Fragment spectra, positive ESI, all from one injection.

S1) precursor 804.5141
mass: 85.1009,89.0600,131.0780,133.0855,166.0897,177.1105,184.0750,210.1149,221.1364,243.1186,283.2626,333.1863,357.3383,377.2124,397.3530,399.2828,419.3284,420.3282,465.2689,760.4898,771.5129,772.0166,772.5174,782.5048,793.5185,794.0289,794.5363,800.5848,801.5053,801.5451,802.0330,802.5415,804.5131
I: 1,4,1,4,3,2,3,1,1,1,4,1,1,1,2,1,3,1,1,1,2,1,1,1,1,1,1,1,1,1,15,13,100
Fragments with one fitting formula: 133.0855 C6H13O3+, 89.0600 C4H9O2+, 85.1009 C6H13+. Possible markers: 133.0855 (polyethylene glycol unit), 89.0600 (polyethylene glycol unit). Eluted at 7.3 min.

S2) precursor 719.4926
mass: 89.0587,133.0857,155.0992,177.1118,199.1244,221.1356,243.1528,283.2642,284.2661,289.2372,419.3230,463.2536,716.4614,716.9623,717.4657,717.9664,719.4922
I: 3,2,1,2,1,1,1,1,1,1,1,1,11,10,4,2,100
Ion formula probably C36H72NaO12+. Eluted at 7.3 min.

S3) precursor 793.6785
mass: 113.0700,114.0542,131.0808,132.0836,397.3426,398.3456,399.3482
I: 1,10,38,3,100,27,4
ann: -,C5H8NO2+,C5H11N2O2+,-,C26H43N3+•,-,-
Ion formula probably C46H89N4O6+. Another ion of the same compound would help confirm this. Estimated probability 0.63. Eluted at 7.3 min.

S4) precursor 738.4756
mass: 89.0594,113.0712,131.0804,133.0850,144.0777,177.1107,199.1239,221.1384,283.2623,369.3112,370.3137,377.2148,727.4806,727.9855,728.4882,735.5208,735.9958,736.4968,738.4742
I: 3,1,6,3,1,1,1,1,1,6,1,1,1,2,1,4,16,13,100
Fragments with one fitting formula: 131.0804 C5H11N2O2+, 89.0594 C4H9O2+. Possible markers: 89.0594 (polyethylene glycol unit). Eluted at 7.3 min.

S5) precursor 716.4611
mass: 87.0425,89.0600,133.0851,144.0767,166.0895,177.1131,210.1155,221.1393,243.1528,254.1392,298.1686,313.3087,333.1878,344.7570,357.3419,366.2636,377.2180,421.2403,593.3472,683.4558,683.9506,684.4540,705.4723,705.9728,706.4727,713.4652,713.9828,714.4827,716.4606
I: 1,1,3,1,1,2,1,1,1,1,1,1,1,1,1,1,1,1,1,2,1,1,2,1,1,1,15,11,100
Ion formula probably C34H70NO12S+. A better scan would help confirm this. Eluted at 7.4 min.

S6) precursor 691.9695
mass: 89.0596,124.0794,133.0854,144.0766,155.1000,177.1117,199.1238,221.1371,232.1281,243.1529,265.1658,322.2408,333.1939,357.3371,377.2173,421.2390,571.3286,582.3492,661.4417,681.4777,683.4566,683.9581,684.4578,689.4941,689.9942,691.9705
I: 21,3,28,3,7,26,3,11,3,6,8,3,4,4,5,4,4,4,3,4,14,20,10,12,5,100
Fragments with one fitting formula: 133.0854 C6H13O3+, 89.0596 C4H9O2+. Possible markers: 133.0854 (polyethylene glycol unit), 89.0596 (polyethylene glycol unit). Eluted at 7.4 min.

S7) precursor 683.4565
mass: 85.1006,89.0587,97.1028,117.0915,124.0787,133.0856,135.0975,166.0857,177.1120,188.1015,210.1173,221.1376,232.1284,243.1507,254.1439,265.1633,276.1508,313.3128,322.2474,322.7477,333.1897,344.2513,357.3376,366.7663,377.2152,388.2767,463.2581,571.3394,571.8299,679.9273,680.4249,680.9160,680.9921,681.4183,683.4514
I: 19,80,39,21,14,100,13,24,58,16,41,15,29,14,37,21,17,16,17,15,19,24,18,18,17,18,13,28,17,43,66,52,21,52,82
Fragments with one fitting formula: 133.0856 C6H13O3+, 89.0587 C4H9O2+, 85.1006 C6H13+. Possible markers: 133.0856 (polyethylene glycol unit), 89.0587 (polyethylene glycol unit). Eluted at 7.4 min.

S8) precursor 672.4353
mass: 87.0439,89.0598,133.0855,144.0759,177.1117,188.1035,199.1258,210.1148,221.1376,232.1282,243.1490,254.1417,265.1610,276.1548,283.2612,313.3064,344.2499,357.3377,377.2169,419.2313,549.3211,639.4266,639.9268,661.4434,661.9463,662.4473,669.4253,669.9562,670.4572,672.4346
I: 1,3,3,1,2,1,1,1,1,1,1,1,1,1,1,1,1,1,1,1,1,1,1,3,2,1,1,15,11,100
Fragments with one fitting formula: 133.0855 C6H13O3+, 89.0598 C4H9O2+. Possible markers: 133.0855 (polyethylene glycol unit), 89.0598 (polyethylene glycol unit). Eluted at 7.4 min.
